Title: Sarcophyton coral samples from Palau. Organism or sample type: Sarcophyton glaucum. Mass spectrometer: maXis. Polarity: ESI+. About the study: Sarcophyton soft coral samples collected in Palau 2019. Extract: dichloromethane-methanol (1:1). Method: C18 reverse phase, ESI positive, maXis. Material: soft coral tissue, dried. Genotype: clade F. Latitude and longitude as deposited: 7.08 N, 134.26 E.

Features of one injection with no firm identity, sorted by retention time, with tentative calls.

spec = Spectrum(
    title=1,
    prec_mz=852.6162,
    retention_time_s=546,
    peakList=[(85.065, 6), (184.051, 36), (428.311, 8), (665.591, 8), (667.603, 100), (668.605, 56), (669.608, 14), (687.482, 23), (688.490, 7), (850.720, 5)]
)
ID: Fragment formulas: 688.490 C37H71NO8P+, 667.603 C45H79O3+, 85.065 C5H9O+. Ion formula probably C48H87NO9P+.

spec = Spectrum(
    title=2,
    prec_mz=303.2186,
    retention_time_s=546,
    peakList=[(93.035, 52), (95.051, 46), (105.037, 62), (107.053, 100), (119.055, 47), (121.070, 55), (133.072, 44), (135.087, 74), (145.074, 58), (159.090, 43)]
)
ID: No annotation.

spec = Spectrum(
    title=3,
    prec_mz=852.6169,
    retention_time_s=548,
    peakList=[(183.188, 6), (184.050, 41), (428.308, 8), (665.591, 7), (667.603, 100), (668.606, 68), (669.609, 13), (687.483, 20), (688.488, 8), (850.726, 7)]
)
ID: Ion formula probably C48H87NO9P+. Estimated probability 0.52.

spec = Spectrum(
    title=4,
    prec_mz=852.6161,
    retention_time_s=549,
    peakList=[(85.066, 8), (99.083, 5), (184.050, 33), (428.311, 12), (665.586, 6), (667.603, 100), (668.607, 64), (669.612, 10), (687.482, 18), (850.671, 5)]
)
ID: Ion formula probably C48H87NO9P+. Estimated probability 0.52.

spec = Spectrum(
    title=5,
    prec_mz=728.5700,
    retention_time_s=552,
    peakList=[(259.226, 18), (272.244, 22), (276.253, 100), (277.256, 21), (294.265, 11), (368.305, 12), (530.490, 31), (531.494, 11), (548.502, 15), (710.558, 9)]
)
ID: Probably HexCer 35:2;O3, C41H77NO9, as [M+H]+. This scan alone may not settle the call. Estimated probability 0.73.

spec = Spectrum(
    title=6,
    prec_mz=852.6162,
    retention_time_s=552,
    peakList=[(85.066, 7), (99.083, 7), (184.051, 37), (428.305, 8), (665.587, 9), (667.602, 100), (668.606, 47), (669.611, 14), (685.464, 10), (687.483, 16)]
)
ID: Ion formula probably C48H87NO9P+.

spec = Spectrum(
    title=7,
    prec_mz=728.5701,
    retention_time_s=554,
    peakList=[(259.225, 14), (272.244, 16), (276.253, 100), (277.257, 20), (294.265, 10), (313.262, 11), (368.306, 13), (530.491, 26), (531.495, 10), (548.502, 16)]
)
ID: Probably HexCer 35:2;O3, C41H77NO9, as [M+H]+. This scan alone may not settle the call. Estimated probability 0.74.

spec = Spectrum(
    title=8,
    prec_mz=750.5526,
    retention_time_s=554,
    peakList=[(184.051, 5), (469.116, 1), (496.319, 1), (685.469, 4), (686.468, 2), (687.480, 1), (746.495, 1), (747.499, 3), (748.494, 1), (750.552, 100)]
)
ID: Ion formula probably C41H77NNaO9+. Another ion of the same compound would help confirm this.

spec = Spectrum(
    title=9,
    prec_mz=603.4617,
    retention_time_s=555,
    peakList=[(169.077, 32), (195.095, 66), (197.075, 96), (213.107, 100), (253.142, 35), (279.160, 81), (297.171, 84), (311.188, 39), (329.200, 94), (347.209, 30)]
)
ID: No confident match or formula.

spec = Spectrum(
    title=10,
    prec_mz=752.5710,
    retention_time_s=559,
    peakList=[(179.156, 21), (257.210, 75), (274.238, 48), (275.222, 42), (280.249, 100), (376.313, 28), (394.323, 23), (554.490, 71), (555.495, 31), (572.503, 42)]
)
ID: Unknown.

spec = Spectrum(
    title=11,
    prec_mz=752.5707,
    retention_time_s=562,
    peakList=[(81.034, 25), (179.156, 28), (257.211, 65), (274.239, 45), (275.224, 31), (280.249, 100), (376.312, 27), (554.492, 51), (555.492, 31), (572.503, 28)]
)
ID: Small ions: 81.034 C5H5O+.

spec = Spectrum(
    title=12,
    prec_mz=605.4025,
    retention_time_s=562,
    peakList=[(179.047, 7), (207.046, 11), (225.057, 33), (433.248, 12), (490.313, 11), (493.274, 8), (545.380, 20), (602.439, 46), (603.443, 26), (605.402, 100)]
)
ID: Mass differences fit C2H4O2 to 545.380.

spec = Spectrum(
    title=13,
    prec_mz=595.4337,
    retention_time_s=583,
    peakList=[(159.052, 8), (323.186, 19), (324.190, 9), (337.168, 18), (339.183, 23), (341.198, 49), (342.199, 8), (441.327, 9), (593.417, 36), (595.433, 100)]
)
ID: Ion formula probably C36H60NaO5+. Another ion of the same compound would help confirm this.

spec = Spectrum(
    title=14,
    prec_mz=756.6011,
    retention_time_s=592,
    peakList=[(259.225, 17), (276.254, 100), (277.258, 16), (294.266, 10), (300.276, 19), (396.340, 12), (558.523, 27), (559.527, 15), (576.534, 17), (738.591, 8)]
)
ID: Ion formula probably C43H82NO9+. This scan alone may not settle the call. Estimated probability 0.73.

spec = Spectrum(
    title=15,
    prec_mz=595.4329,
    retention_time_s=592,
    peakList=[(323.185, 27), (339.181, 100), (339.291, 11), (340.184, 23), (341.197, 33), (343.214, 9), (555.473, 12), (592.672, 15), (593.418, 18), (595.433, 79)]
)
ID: Tentative formulas, best first: C33H59N2O7+, score 0.84. Top candidate: [M+H]+ of C33H58N2O7.

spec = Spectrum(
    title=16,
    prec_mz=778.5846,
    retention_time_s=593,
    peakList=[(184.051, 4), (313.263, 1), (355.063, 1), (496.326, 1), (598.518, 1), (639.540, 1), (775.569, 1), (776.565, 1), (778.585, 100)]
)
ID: Mass differences fit C6H12O6 to 598.518. Ion formula probably C43H81NNaO9+. Another ion of the same compound would help confirm this.

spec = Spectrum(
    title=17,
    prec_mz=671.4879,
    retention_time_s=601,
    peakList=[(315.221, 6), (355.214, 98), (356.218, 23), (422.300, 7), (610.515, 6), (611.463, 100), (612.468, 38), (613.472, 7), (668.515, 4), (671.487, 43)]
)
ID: [M+Na]+ of C39H68O7; a weak lead is Uvaricin, CCCCCCCCCCC(OC(C)=O)C1CCC(C2CCC(C(O)CCCCCCCCCCCCC3=CC(C)OC3=O)O2)O1 or something close to it.

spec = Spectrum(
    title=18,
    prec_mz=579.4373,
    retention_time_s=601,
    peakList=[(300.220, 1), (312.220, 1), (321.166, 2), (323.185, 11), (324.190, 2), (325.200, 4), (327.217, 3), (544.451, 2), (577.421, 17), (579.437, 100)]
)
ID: Tentative formulas, best first: C33H59N2O6+, score 0.27.

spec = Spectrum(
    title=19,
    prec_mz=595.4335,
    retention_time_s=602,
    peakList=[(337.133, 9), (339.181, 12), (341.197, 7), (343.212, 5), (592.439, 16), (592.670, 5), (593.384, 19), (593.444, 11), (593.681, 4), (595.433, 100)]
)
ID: Unassigned.

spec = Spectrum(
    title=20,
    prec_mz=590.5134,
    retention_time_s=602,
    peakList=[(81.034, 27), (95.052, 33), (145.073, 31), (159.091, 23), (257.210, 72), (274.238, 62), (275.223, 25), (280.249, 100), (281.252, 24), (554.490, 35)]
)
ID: Mass differences fit 2 H2O to 554.490. Small ions: 159.091 C10H11N2+, 81.034 C5H5O+.

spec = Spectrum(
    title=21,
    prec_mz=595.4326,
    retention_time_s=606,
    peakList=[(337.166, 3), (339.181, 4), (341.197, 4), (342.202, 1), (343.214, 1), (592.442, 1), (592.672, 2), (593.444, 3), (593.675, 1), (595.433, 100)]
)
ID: Tentative formulas, best first: C33H59N2O7+, score 0.09.

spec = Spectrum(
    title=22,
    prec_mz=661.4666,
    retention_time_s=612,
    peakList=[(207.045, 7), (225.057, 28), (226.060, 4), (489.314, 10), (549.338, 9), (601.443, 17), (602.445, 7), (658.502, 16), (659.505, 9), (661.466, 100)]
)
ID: Mass differences fit C2H4O2 to 601.443. Ion formula probably C37H66NaO8+.

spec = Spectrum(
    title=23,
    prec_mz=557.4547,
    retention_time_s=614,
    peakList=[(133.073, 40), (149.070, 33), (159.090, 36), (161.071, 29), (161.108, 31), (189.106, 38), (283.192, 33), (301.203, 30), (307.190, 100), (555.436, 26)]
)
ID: Small ions: 161.108 C10H13N2+.

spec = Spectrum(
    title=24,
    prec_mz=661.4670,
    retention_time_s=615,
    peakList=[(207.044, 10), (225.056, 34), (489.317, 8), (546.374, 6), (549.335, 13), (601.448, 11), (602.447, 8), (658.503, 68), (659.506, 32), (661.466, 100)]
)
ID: Ion formula probably C37H66NaO8+.

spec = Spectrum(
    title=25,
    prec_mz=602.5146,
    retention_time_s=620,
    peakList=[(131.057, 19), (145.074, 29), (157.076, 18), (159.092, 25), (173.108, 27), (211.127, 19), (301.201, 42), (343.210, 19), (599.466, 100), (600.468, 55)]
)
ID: Small ions: 173.108 C11H13N2+, 159.092 C10H11N2+, 157.076 C10H9N2+.

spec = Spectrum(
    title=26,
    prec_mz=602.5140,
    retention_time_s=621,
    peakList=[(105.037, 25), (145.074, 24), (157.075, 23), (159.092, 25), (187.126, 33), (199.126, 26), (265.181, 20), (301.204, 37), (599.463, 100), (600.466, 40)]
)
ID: Small ions: 159.092 C10H11N2+, 157.075 C10H9N2+.

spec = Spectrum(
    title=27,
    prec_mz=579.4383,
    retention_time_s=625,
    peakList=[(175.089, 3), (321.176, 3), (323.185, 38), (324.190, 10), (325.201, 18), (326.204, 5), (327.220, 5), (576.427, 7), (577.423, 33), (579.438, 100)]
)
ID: Tentative formulas, best first: C33H59N2O6+, score 0.27.

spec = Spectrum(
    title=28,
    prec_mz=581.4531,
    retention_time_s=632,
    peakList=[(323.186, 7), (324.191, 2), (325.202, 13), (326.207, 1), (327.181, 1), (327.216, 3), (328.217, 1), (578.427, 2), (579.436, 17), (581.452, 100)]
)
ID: Tentative formulas, best first: C33H61N2O6+, score 0.61. If C33H61N2O6+: main product ions: 327.216 C18H31O5+, 327.181 C17H27O6+, 325.202 C18H29O5+, 323.186 C18H27O5+.

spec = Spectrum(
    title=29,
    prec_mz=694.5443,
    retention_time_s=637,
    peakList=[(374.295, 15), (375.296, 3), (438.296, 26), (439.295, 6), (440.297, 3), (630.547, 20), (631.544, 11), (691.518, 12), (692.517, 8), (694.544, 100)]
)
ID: Reads as inorganic or metal-containing ion. This scan alone may not settle the call. Estimated probability 0.77.

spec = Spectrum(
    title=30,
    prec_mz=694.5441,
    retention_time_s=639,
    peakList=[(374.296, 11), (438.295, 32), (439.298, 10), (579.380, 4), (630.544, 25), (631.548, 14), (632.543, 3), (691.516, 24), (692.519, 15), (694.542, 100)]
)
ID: Reads as inorganic or metal-containing ion. This scan alone may not settle the call. Estimated probability 0.78.
